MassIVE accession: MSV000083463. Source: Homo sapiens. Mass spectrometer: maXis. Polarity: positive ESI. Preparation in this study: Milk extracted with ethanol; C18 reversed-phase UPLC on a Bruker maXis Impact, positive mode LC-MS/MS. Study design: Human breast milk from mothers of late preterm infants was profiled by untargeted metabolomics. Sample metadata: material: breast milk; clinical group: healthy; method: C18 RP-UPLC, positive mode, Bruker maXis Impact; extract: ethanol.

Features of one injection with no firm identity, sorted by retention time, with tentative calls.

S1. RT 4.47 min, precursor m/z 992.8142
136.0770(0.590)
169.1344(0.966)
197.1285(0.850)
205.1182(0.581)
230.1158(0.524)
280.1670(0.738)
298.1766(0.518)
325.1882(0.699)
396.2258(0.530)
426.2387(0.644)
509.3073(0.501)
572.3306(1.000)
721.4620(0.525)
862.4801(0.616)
Fragments with one fitting formula: 136.0770 C8H10NO+. Commonly read as 136.0770 (tyrosine immonium), though other structures fit.

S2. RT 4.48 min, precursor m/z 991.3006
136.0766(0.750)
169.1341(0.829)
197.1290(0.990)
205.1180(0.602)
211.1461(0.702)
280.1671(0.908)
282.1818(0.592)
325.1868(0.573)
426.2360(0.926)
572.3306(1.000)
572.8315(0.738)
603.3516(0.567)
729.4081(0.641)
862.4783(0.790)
Fragments with one fitting formula: 136.0766 C8H10NO+. Commonly read as 136.0766 (tyrosine immonium), though other structures fit.

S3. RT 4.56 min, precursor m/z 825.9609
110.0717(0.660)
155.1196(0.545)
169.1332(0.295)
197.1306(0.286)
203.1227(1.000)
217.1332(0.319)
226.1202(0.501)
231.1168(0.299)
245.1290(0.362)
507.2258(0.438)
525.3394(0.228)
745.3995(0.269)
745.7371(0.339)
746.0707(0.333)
No annotation.

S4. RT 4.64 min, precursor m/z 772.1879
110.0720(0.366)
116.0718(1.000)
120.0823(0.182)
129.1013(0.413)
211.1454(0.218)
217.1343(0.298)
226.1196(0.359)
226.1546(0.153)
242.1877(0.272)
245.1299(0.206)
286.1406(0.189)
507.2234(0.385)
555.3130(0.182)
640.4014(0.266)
Fragments with one fitting formula: 116.0718 C5H10NO2+.

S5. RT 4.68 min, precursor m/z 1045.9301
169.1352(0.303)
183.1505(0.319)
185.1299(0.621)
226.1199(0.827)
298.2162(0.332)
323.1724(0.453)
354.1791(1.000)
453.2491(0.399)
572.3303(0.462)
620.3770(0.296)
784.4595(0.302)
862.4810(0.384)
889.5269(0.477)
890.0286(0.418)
No confident match or formula.

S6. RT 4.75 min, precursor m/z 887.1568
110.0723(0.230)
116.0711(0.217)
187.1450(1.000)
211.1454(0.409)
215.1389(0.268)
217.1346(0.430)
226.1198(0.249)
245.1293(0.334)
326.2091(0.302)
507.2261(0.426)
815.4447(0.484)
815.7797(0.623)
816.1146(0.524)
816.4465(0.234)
Fragments with one fitting formula: 116.0711 C5H10NO2+.

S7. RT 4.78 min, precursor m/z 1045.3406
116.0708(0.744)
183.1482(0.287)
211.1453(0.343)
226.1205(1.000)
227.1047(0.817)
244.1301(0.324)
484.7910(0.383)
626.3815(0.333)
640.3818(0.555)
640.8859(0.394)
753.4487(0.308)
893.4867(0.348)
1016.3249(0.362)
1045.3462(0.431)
Fragments with one fitting formula: 116.0708 C5H10NO2+.

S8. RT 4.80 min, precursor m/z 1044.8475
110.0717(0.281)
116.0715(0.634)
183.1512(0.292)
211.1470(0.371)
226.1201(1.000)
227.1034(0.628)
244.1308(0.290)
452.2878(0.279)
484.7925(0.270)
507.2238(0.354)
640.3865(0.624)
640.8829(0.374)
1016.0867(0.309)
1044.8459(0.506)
Fragments with one fitting formula: 116.0715 C5H10NO2+.

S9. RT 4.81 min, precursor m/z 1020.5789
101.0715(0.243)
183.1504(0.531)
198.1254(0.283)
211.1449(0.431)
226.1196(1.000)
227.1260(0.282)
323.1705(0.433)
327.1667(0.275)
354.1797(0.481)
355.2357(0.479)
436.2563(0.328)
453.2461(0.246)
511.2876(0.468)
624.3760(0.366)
Fragments with one fitting formula: 101.0715 C4H9N2O+.

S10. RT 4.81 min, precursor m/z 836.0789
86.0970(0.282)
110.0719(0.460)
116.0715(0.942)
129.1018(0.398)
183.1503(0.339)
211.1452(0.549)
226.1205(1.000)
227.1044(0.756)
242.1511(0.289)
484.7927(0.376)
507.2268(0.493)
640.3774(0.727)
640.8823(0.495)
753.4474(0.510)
Fragments with one fitting formula: 116.0715 C5H10NO2+, 86.0970 C5H12N+. Commonly read as 86.0970 (leucine or isoleucine immonium), though other structures fit.

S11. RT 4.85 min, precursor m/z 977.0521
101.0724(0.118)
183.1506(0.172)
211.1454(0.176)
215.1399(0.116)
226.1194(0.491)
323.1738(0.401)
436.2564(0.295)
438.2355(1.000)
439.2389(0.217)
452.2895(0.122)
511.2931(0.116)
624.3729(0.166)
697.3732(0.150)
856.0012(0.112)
No confident match or formula.

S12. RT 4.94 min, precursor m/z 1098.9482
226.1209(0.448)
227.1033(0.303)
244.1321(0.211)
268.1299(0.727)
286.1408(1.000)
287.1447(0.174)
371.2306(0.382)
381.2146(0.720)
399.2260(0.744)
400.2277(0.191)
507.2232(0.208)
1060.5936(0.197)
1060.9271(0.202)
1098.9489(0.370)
Not annotated.

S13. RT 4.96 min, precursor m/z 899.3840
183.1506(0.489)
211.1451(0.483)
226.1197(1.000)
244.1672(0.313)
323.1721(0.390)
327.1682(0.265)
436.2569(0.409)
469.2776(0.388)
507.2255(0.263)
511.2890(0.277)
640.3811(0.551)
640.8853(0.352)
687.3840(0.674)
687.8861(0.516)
No annotation.

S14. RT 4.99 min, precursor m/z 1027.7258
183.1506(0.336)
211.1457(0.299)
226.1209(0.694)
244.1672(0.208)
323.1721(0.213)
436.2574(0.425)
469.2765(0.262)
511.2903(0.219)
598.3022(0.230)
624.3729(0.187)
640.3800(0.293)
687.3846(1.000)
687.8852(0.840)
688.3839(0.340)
Unknown.

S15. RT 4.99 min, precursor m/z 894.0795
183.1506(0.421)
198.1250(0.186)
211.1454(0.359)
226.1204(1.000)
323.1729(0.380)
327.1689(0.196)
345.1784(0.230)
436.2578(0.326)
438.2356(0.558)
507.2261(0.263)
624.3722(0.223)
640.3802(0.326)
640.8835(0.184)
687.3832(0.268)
No confident match or formula.

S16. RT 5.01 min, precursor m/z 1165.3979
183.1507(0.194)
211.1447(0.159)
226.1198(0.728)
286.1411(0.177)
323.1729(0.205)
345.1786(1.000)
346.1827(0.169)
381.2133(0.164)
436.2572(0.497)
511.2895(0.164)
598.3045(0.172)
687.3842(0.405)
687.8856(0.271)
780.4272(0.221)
Not annotated.

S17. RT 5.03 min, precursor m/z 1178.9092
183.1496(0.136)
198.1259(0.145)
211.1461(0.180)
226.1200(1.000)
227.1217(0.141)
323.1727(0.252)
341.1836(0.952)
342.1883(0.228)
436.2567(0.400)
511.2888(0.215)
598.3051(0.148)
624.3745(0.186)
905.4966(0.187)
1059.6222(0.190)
No annotation.

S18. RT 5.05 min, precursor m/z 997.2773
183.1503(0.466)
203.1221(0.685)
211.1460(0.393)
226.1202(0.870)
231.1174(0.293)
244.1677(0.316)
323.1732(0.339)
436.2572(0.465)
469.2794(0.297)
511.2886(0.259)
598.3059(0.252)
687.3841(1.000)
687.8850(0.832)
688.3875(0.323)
Unassigned.

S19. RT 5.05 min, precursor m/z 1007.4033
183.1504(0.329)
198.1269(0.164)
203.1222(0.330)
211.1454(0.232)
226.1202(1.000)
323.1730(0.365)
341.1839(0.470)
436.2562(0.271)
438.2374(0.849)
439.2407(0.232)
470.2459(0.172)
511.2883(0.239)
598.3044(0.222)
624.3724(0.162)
Unassigned.

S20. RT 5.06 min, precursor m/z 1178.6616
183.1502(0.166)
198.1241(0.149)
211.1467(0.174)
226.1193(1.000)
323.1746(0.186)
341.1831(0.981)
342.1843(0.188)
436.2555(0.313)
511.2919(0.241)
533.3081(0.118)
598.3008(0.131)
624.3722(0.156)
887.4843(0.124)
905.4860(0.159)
No annotation.

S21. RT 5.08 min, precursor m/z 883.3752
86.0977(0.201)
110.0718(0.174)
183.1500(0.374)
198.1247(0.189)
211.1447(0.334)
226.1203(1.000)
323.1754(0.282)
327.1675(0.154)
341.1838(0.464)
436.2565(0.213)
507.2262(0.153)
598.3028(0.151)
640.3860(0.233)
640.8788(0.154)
Fragments with one fitting formula: 86.0977 C5H12N+. Commonly read as 86.0977 (leucine or isoleucine immonium), though other structures fit.

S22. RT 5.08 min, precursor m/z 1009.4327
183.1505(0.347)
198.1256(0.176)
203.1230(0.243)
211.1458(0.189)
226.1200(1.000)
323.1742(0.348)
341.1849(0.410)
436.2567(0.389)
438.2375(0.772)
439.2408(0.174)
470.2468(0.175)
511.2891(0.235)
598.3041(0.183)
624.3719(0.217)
No confident match or formula.

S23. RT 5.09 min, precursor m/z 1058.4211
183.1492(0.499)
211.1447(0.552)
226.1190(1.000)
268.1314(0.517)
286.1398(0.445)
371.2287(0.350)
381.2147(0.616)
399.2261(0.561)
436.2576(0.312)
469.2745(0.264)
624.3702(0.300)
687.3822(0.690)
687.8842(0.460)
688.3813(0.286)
Unassigned.

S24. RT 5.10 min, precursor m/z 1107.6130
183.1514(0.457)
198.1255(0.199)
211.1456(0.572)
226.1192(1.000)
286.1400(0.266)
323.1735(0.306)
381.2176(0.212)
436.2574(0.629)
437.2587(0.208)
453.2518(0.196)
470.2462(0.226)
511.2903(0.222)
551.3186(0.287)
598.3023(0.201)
Not annotated.

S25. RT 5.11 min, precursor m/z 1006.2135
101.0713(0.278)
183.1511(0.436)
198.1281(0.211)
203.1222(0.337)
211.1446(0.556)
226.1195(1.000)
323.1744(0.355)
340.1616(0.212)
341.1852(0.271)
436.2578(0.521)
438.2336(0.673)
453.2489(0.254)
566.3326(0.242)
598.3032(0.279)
Fragments with one fitting formula: 101.0713 C4H9N2O+.

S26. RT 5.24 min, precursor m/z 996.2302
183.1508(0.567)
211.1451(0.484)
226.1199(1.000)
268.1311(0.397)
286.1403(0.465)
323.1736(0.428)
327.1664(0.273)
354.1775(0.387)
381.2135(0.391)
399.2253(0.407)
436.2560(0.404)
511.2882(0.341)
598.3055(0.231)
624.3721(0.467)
No annotation.

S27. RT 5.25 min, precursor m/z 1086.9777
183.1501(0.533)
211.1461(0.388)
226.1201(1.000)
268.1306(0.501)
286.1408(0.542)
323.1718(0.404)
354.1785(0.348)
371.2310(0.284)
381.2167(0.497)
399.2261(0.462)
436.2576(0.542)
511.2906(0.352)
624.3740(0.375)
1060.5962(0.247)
Not annotated.

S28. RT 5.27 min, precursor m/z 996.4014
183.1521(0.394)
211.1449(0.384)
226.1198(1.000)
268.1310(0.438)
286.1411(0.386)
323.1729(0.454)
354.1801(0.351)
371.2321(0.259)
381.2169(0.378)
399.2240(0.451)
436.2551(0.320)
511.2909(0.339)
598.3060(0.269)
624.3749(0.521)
No annotation.

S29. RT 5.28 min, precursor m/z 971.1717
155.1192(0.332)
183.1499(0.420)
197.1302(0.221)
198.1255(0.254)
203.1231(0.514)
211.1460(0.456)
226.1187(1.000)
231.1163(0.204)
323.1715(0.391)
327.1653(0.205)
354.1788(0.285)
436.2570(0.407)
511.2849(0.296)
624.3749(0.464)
Fragments with one fitting formula: 155.1192 C8H15N2O+.
